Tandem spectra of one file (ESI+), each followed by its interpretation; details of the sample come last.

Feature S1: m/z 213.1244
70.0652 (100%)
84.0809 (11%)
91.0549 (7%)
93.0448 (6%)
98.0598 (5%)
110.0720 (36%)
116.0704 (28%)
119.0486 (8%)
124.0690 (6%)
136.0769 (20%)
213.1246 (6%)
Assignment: Tentatively Pro-Pro, O=C(O)C1CCCN1C(=O)C1CCCN1 or a related isomer (C10H16N2O3, [M+H]+). Likely class: Carboxylic acids and derivatives. Estimated probability 0.66. Observed at 19 s.
Peak assignments: 213.1246 = precursor | 136.0769 = C8H10NO+ (C2H7NO2 lost) | 119.0486 = C8H7O+ (C2H10N2O2 lost) | 116.0704 = C5H10NO2+ (C5H7NO lost) | 98.0598 = C5H8NO+ (C5H9NO2 lost) | 93.0448 = C5H5N2+ (C5H12O3 lost) | 91.0549 = C7H7+ (C3H10N2O3 lost) | 84.0809 = C5H10N+ (C5H7NO3 lost) | 70.0652 = C4H8N+ (C6H9NO3 lost)
Possible structures for C10H16N2O3 [M+H]+ (probability): Pro-Pro, O=C(O)C1CCCN1C(=O)C1CCCN1 (66%) | none of these (34%)

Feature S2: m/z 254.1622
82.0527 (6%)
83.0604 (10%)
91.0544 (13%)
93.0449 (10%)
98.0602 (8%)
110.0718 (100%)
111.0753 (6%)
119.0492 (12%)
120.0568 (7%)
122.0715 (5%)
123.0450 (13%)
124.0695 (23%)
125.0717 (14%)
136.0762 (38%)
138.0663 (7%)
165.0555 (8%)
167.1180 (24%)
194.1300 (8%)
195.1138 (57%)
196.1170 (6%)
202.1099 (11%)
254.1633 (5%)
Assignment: C11H20N5O2+; most likely C11H19N5O2 as [M+H]+. No structure assigned. A better scan would help confirm this. Estimated probability 0.71. Observed at 20 s.
Peak assignments: 254.1633 = precursor | 202.1099 = C10H12N5+ (CH8O2 lost) | 194.1300 = C10H16N3O+ (CH4N2O lost) | 167.1180 = C9H15N2O+ (C2H5N3O lost) | 138.0663 = C6H8N3O+ (C5H12N2O lost) | 136.0762 = C8H10NO+ (C3H10N4O lost) | 125.0717 = C6H9N2O+ (C5H11N3O lost) | 123.0450 = C7H7O2+ (C4H13N5 lost) | 122.0715 = C6H8N3+ (C5H12N2O2 lost) | 120.0568 = C6H6N3+ (C5H14N2O2 lost) | 119.0492 = C8H7O+ (C3H13N5O lost) | 110.0718 = C5H8N3+ (C6H12N2O2 lost) | 98.0602 = C5H8NO+ (C6H12N4O lost) | 93.0449 = C5H5N2+ (C6H15N3O2 lost) | 91.0544 = C7H7+ (C4H13N5O2 lost) | 83.0604 = C4H7N2+ (C7H13N3O2 lost)
Possible structures for C11H19N5O2 [M+H]+ (probability): Verpacamide A, NC(N)=NCCCC1NC(=O)C2CCCN2C1=O (26%) | none of these (74%)

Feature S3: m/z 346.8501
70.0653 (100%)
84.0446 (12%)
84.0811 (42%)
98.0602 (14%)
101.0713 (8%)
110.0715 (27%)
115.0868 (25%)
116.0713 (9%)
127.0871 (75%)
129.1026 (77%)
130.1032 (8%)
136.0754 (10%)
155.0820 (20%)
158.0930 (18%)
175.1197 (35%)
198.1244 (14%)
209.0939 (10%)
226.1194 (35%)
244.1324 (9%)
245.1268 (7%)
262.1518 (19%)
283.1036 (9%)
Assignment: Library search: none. Formula: undetermined. By mass alone: 127.0871 C6H11N2O+, 116.0713 C5H10NO2+, 115.0868 C5H11N2O+, 110.0715 C5H8N3+, 101.0713 C4H9N2O+, 84.0811 C5H10N+, 84.0446 C4H6NO+, 70.0653 C4H8N+. Observed at 20 s.

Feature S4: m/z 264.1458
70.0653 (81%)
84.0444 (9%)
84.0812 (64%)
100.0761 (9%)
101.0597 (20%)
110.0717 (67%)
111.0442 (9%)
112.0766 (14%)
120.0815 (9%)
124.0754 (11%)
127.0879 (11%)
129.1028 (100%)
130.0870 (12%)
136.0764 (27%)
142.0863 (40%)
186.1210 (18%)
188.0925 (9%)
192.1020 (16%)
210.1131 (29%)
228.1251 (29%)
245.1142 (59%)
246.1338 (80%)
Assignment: Ion formula probably C12H18N5O2+. A better scan would help confirm this. Estimated probability 0.75. Observed at 21 s.
Peak assignments: 228.1251 = C12H14N5+ (2 H2O lost) | 142.0863 = C7H12NO2+ (C5H6N4 lost) | 136.0764 = C8H10NO+ (C4H8N4O lost) | 130.0870 = C6H12NO2+ (C6H6N4 lost) | 129.1028 = C6H13N2O+ (C6H5N3O lost) | 127.0879 = C6H11N2O+ (C6H7N3O lost) | 124.0754 = C7H10NO+ (C5H8N4O lost) | 120.0815 = C8H10N+ (C4H8N4O2 lost) | 111.0442 = C6H7O2+ (C6H11N5 lost) | 110.0717 = C5H8N3+ (C7H10N2O2 lost) | 101.0597 = C5H9O2+ (C7H9N5 lost) | 100.0761 = C5H10NO+ (C7H8N4O lost) | 84.0812 = C5H10N+ (C7H8N4O2 lost) | 84.0444 = C4H6NO+ (C8H12N4O lost) | 70.0653 = C4H8N+ (C8H10N4O2 lost)

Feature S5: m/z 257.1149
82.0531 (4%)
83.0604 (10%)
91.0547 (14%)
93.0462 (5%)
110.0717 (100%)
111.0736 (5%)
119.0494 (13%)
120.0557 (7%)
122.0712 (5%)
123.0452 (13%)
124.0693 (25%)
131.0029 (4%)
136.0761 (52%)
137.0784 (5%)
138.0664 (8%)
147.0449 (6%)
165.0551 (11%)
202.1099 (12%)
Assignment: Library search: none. Tentative formulas, best first: C12H13N6O+, score 0.12. By mass alone: 138.0664 C6H8N3O+, 123.0452 C7H7O2+, 122.0712 C6H8N3+, 120.0557 C6H6N3+, 110.0717 C5H8N3+, 91.0547 C7H7+, 83.0604 C4H7N2+. Observed at 21 s.

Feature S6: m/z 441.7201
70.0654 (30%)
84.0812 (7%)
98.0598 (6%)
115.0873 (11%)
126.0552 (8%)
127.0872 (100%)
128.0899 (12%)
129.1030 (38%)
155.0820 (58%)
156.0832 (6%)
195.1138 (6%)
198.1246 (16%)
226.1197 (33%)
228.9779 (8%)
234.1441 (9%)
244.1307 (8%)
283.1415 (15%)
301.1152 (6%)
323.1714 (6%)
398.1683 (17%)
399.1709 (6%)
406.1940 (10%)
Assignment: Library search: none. Formula: undetermined. By mass alone: 129.1030 C6H13N2O+, 127.0872 C6H11N2O+, 115.0873 C5H11N2O+, 84.0812 C5H10N+, 70.0654 C4H8N+. Observed at 23 s.

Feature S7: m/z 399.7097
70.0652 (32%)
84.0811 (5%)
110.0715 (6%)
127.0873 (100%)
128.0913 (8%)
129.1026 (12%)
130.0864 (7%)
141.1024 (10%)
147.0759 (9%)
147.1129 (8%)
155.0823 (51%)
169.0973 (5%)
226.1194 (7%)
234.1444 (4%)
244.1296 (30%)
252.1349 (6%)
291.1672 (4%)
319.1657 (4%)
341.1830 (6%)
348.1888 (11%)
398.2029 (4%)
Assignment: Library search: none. Formula: undetermined. By mass alone: 147.1129 C6H15N2O2+, 127.0873 C6H11N2O+, 110.0715 C5H8N3+, 84.0811 C5H10N+, 70.0652 C4H8N+. Observed at 23 s.

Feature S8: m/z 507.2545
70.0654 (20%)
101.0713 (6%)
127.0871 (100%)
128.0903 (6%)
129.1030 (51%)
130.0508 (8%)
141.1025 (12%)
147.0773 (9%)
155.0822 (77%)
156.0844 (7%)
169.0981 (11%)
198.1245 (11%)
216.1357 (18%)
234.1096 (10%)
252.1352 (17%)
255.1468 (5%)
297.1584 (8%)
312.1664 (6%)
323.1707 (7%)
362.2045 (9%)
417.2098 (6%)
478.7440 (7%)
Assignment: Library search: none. Formula: undetermined. By mass alone: 130.0508 C5H8NO3+, 129.1030 C6H13N2O+, 127.0871 C6H11N2O+, 101.0713 C4H9N2O+, 70.0654 C4H8N+. Observed at 24 s.

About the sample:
Species: Homo sapiens
Mass spectrometer: maXis
Preparation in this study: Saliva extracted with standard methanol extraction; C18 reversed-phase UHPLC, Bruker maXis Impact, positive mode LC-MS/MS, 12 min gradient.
Sample: method: Vials; time: time point 6; material: saliva; extract: methanol
Title: SEED - Saliva Metabolomics
